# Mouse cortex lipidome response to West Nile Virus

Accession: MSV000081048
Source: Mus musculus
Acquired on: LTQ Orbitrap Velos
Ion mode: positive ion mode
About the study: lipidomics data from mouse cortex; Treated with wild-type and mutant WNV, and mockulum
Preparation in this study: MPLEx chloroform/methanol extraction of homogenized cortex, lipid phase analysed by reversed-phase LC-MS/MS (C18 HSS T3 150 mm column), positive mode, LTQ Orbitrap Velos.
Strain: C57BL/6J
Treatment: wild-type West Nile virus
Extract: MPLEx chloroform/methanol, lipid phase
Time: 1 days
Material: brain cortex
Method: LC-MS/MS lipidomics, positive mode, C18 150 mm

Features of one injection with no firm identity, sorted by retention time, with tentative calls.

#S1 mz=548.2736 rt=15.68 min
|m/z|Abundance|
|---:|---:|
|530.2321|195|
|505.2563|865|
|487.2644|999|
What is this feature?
Composition C27H44NNaO7P+; not identified further. This scan alone may not settle the call.

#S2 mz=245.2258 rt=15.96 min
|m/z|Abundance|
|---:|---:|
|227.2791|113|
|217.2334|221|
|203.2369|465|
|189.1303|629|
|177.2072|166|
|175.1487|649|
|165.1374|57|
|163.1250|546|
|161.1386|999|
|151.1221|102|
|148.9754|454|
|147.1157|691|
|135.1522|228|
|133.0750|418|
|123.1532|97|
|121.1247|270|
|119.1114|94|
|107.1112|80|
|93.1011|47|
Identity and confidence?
Composition C18H29+; not identified further. This scan alone may not settle the call. Some main peaks are unassigned, so the spectrum may be mixed.

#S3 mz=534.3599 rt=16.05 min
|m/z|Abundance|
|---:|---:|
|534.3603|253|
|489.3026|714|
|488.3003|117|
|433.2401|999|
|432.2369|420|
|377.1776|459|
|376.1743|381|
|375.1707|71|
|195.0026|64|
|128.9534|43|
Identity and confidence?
Precursor loses C2H7N to 489.3026. Candidate ion formulas, none certain: C31H52NO4S+ (46% of fragment height). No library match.
